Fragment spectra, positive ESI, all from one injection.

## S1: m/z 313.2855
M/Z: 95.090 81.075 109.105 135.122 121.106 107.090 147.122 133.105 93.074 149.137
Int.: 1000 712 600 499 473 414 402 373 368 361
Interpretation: Ion formula probably C18H37N2O2+. A better scan would help confirm this. Much of the strong signal is not assigned to this ion. Eluted at 466 s.

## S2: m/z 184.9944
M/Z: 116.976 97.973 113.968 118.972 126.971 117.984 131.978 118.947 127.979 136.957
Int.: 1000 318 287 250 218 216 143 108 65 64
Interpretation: Reads as inorganic or metal-containing ion. Eluted at 741 s.

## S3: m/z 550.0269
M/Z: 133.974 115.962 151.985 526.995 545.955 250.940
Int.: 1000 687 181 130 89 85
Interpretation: Reads as inorganic or metal-containing ion. Eluted at 750 s.

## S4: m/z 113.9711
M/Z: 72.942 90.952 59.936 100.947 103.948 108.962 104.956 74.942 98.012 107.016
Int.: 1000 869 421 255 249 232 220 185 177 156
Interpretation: Reads as inorganic or metal-containing ion. Eluted at 742 s.

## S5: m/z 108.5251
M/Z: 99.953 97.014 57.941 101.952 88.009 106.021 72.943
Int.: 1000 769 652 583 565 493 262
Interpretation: Reads as inorganic or metal-containing ion. Eluted at 738 s.

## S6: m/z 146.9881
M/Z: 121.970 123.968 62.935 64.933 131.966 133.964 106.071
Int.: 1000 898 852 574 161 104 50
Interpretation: Reads as inorganic or metal-containing ion. Eluted at 730 s.

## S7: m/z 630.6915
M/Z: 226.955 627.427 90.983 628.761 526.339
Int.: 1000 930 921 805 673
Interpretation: Reads as inorganic or metal-containing ion. A better scan would help confirm this. Eluted at 691 s.

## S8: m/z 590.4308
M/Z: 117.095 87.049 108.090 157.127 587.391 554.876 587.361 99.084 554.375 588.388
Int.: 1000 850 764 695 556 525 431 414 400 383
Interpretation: Ion formula probably C31H60NO9+. The call may need more than this one scan. Much of the strong signal is not assigned to this ion. Eluted at 487 s.

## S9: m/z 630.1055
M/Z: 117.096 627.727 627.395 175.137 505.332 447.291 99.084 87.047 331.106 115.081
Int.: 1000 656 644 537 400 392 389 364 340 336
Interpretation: Reads as siloxane background ion. A better scan would help confirm this. Eluted at 540 s.

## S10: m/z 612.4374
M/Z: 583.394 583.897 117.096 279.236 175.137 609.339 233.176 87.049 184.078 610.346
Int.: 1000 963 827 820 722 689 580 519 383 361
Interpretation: No formula scored well. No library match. Eluted at 485 s.

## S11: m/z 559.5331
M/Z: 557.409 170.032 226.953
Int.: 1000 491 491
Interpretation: Reads as inorganic or metal-containing ion. A better scan would help confirm this. Eluted at 695 s.

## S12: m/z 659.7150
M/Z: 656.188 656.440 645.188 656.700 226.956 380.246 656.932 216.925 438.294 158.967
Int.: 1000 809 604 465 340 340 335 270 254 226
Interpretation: Reads as inorganic or metal-containing ion. A better scan would help confirm this. Eluted at 729 s.

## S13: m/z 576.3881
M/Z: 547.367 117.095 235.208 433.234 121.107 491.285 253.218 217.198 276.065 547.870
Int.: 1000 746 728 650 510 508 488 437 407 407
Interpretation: No formula scored well. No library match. Eluted at 458 s.

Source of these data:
Source: Mus musculus
MS platform: impact
Latitude and longitude as deposited: 32.84 N, 117.26 W
Extract: 50% methanol
Health: healthy
Treatment: uninfected control
Infection phase: post
Time: day 21 post-infection
Material: feces
Method: LC-MS C18 positive ESI, maXis Impact
Accession: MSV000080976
